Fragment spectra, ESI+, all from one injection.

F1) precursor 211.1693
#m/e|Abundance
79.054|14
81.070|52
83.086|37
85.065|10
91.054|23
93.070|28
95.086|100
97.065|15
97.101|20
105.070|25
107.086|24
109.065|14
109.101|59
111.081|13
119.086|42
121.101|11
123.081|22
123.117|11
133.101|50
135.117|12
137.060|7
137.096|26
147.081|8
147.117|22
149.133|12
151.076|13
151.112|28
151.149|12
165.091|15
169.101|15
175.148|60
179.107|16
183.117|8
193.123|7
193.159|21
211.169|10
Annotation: Assigned ions: 175.148 C13H19+, 109.101 C8H13+, 95.086 C7H11+, 81.070 C6H9+. Probably FA 13:1;O, C13H24O3, as [M+H-H2O]+. Retention 9.2 min.

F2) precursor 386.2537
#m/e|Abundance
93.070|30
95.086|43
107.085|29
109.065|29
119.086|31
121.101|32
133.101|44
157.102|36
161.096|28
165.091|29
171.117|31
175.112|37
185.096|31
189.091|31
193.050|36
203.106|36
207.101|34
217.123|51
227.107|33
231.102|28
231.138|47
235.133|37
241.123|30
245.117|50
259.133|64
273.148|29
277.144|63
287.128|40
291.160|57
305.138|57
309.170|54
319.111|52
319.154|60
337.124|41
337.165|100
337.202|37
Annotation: Fragment formulas: 309.170 C17H25O5+, 291.160 C17H23O4+, 133.101 C10H13+, 95.086 C7H11+. Ion C20H36NO6+, likely [M+NH4]+ of C20H32O6; structure open. Retention 9.3 min.

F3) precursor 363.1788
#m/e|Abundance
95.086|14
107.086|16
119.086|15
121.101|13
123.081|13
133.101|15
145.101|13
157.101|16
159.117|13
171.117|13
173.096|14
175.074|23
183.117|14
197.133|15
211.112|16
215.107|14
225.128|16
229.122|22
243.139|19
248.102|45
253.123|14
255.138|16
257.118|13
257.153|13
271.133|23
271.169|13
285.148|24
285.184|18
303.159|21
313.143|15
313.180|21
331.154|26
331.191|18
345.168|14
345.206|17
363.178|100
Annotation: Ion C18H28NaO6+, likely [M+Na]+ of C18H28O6; structure open. A better scan would help confirm this. Retention 9.3 min.

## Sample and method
Source given for the study: Ocean Environmental Samples
Acquired on: Q Exactive
Study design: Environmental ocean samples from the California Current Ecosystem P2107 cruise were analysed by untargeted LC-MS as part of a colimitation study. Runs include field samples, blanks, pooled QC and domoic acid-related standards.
Method: Q Exactive
Study: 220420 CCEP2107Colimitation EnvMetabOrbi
Tags: Ocean
